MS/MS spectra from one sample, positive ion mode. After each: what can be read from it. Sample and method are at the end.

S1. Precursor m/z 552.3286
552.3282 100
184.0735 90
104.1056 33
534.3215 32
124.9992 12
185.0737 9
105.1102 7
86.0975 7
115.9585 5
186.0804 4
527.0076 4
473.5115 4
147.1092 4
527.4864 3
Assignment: Ion formula C26H51NO9P+; adduct and structure open. A better scan would help confirm this. Retention 287 s.
Peaks:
- m/z 104.1056 C5H14NO+
- m/z 124.9992 C2H6O4P+
- m/z 184.0735 C5H15NO4P+
- m/z 552.3282 C26H51NO9P+ (precursor)

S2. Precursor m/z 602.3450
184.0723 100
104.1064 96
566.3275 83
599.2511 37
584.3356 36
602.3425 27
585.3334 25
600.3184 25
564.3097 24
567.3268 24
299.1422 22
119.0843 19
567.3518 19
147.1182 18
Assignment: Ion formula probably C30H53NO9P+. Retention 293 s.

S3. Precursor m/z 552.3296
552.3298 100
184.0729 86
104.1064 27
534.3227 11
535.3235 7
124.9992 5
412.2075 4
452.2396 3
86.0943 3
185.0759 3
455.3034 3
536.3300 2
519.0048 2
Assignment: A weak lead: LPC 18:2;O2, C26H50NO9P, [M+H]+. Retention 288 s.
Peaks:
- m/z 104.1064 C5H14NO+
- m/z 124.9992 C2H6O4P+
- m/z 184.0729 C5H15NO4P+
- m/z 412.2075 C17H35NO8P+ loss of C9H16O
- m/z 552.3298 C26H51NO9P+ (precursor)

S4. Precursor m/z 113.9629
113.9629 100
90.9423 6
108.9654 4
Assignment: Reads as inorganic or metal-containing ion. A better scan would help confirm this. Retention 296 s.

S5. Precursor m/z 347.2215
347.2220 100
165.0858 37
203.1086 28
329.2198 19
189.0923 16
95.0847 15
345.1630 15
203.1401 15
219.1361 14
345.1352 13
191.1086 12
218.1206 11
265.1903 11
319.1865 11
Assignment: Ion formula C21H31O4+; adduct and structure open. Retention 300 s.

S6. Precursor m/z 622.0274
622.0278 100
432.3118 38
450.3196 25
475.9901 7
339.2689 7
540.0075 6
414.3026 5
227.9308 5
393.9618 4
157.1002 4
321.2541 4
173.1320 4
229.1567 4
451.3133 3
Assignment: Low-mass fragments fit 173.1320 C13H17+, 157.1002 C12H13+. Formula: undetermined. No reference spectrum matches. Retention 291 s.

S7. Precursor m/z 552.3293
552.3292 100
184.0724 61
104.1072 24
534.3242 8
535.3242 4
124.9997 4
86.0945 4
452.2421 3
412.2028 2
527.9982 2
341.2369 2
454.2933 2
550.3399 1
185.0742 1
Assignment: A weak lead: LPC 18:2;O2, C26H50NO9P, [M+H]+. A better scan would help confirm this. Retention 289 s.
Peaks:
- m/z 104.1072 C5H14NO+
- m/z 124.9997 C2H6O4P+
- m/z 184.0724 C5H15NO4P+
- m/z 552.3292 C26H51NO9P+ (precursor)

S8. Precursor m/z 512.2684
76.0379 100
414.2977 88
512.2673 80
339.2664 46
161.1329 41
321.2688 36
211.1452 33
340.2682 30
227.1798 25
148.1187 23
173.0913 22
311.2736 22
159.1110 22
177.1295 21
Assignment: Ion formula probably C26H42NO7S+. A better scan would help confirm this. Retention 297 s.

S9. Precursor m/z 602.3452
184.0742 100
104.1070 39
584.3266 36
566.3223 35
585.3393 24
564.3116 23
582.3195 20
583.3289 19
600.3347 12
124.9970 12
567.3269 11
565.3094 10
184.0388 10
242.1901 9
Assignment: A weak lead: PC 22:4;O, C30H52NO9P, [M+H]+. Retention 289 s.
Peaks:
- m/z 104.1070 C5H14NO+
- m/z 184.0388 C11H6NO2+
- m/z 184.0742 C12H10NO+
- m/z 242.1901 C17H24N+
- m/z 566.3223 C30H49NO7P+ loss of 2 H2O
- m/z 585.3393 C30H52NO8P+•

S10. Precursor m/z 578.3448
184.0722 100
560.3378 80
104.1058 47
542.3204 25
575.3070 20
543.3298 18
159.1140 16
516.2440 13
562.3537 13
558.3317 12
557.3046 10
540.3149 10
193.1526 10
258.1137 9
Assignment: C28H53NO9P+; most likely C28H52NO9P as [M+H]+. No structure assigned. Retention 289 s.
Peaks:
- m/z 104.1058 C5H14NO+
- m/z 184.0722 C5H15NO4P+
- m/z 542.3204 C28H49NO7P+ loss of 2 H2O
- m/z 543.3298 C28H50NO7P+•

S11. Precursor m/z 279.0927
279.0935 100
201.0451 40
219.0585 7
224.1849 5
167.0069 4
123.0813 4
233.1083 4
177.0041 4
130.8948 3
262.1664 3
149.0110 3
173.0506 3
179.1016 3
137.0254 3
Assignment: Tentatively Triphenylphosphine oxide, O=P(c1ccccc1)(c1ccccc1)c1ccccc1 (C18H15OP, [M+H]+). Retention 303 s.
Peaks:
- m/z 201.0451 C12H10OP+ loss of C6H6
- m/z 279.0935 C18H16OP+ (precursor)
Structure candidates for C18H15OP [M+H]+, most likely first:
- Triphenylphosphine oxide, O=P(c1ccccc1)(c1ccccc1)c1ccccc1 (56%)
- not listed (44%)

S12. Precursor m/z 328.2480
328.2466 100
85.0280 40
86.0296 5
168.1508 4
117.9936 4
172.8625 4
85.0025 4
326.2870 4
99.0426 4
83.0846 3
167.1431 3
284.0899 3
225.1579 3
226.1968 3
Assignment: Ion formula probably C18H34NO4+. Retention 291 s.
Peaks:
- m/z 83.0846 C6H11+
- m/z 85.0280 C4H5O2+
- m/z 167.1431 C11H19O+ loss of C7H15NO3
- m/z 328.2466 C18H34NO4+ (precursor)

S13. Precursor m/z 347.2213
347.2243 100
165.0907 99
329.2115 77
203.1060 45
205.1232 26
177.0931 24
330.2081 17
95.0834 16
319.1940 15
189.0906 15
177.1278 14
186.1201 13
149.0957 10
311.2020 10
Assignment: Low-mass fragments fit 165.0907 C10H13O2+, 149.0957 C10H13O+. Formula: undetermined. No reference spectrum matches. Retention 301 s.

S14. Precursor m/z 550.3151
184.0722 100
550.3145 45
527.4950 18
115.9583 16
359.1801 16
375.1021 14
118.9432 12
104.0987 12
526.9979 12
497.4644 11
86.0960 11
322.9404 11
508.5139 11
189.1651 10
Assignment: Ion formula probably C26H49NO9P+. A better scan would help confirm this. Retention 302 s.

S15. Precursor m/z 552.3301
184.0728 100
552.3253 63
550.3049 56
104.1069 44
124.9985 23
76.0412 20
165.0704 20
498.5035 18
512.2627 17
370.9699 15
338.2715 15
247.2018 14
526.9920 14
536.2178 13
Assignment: Ion formula C26H51NO9P+; adduct and structure open. A better scan would help confirm this. Retention 297 s.

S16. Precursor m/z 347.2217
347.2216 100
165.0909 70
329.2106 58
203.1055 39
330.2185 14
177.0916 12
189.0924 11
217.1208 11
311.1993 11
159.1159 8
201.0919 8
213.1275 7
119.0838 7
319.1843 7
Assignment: C21H31O4+; most likely C21H30O4 as [M+H]+. No structure assigned. Retention 298 s.
Peaks:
- m/z 159.1159 C12H15+ loss of C9H16O4
- m/z 165.0909 C10H13O2+ loss of C11H18O2
- m/z 203.1055 C13H15O2+ loss of C8H16O2
- m/z 213.1275 C15H17O+ loss of C6H14O3
- m/z 217.1208 C14H17O2+ loss of C7H14O2
- m/z 311.1993 C21H27O2+ loss of 2 H2O
- m/z 329.2106 C21H29O3+ loss of H2O
- m/z 330.2185 C21H30O3+•
- m/z 347.2216 C21H31O4+ (precursor)
Structure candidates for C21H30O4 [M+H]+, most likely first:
- Cc1c(C)c2c(c(C)c1O)C=CC(C)(CCCC(C)CCC(=O)O)O2 (in silico) (13%)
- not listed (87%)

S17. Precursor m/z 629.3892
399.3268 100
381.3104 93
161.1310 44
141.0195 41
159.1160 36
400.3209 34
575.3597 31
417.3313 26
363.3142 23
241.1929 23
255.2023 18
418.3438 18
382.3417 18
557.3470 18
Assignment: Ion formula probably C33H57O11+. A better scan would help confirm this. Retention 302 s.

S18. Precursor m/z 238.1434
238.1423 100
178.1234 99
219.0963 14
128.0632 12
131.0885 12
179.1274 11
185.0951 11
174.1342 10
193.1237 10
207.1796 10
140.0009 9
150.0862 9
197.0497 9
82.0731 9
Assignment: Ion formula C13H20NO3+; adduct and structure open. A better scan would help confirm this. Retention 289 s.

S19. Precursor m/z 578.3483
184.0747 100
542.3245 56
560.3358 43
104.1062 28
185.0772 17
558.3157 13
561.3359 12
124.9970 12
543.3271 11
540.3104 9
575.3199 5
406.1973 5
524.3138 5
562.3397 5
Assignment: Mass differences fit H2O to 560.3358, 2 H2O to 542.3245. Candidate ion formulas, none certain: C35H48NO6+ (57% of fragment height). If C35H48NO6+: main product ions: 560.3358 C35H46NO5+, 542.3245 C35H44NO4+, 524.3138 C35H42NO3+, 184.0747 C12H10NO+, 104.1062 C5H14NO+. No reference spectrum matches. Retention 290 s.

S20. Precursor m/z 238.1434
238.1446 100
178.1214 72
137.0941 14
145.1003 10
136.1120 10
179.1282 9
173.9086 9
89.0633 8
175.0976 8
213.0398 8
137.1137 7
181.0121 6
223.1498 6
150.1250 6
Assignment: Mass differences fit C2H4O2 to 178.1214. Low-mass fragments fit 145.1003 C11H13+, 136.1120 C9H14N+. Candidate ion formulas, none certain: C13H20NO3+ (29% of fragment height). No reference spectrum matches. Retention 294 s.

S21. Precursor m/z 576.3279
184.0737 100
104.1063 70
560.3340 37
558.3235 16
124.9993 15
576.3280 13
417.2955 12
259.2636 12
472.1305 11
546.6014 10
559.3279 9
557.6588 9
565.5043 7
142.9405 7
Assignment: C28H51NO9P+; most likely C28H50NO9P as [M+H]+. No structure assigned. Retention 303 s.

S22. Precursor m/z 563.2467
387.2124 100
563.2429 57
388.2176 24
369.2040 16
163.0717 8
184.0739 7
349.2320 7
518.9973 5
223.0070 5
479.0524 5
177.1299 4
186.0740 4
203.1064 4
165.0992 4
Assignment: Ion formula probably C27H40NaO11+. Retention 299 s.
Peaks:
- m/z 163.0717 C8H12NaO2+
- m/z 203.1064 C13H15O2+
- m/z 223.0070 C6H7O9+
- m/z 369.2040 C23H29O4+ loss of C4H11NaO7
- m/z 387.2124 C21H32NaO5+ loss of C6H8O6
- m/z 563.2429 C27H40NaO11+ (precursor)

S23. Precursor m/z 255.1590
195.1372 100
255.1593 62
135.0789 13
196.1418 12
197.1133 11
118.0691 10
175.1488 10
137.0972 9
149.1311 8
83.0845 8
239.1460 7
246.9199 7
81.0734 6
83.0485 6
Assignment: Ion formula probably C14H23O4+. Retention 298 s.
Peaks:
- m/z 83.0485 C5H7O+ loss of C9H16O3
- m/z 83.0845 C6H11+ loss of C8H12O4
- m/z 135.0789 C9H11O+ loss of C5H12O3
- m/z 149.1311 C11H17+ loss of C3H6O4
- m/z 195.1372 C12H19O2+ loss of C2H4O2
- m/z 255.1593 C14H23O4+ (precursor)

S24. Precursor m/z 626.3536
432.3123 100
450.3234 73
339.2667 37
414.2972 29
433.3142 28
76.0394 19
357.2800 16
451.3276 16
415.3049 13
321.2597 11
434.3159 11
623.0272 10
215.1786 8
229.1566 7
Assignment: Ion formula probably C32H52NO11+. A better scan would help confirm this. Retention 292 s.

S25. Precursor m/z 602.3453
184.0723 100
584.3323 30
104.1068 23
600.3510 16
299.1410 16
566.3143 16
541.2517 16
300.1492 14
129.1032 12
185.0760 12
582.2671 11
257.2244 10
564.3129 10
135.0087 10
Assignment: Likely the lipid PC 22:4;O (C30H52NO9P, [M+H]+). Retention 290 s.
Peaks:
- m/z 104.1068 C5H14NO+
- m/z 184.0723 C5H15NO4P+
- m/z 257.2244 C19H29+
- m/z 299.1410 C22H19O+
- m/z 584.3323 C30H51NO8P+ loss of H2O

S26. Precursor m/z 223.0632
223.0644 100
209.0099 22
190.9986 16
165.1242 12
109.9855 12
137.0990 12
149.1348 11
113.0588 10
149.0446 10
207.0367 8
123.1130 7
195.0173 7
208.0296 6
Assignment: Reads as siloxane background ion. A better scan would help confirm this. Retention 293 s.

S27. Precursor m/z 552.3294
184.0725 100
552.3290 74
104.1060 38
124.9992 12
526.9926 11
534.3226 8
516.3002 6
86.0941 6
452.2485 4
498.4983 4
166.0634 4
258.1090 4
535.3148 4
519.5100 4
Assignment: Ion formula C26H51NO9P+; adduct and structure open. A better scan would help confirm this. Retention 293 s.
Peaks:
- m/z 104.1060 C5H14NO+
- m/z 124.9992 C2H6O4P+
- m/z 184.0725 C5H15NO4P+
- m/z 552.3290 C26H51NO9P+ (precursor)

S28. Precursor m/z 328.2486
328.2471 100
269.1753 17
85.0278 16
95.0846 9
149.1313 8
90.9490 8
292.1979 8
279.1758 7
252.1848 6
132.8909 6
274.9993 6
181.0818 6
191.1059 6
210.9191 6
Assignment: Ion formula C18H34NO4+; adduct and structure open. A better scan would help confirm this. Retention 292 s.

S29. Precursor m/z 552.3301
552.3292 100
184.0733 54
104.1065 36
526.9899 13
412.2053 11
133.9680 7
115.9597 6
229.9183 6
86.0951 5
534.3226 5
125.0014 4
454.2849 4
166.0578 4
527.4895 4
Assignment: Ion formula probably C26H51NO9P+. Retention 295 s.
Peaks:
- m/z 86.0951 C5H12N+
- m/z 104.1065 C5H14NO+
- m/z 184.0733 C5H15NO4P+
- m/z 552.3292 C26H51NO9P+ (precursor)

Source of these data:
Sample origin: Homo sapiens
Mass spectrometer: maXis 4G
Preparation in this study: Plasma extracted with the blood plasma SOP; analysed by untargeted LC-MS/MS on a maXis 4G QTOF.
Material: blood plasma
Clinical group: liver cirrhosis
Dataset: Nobel twin study blood plasma
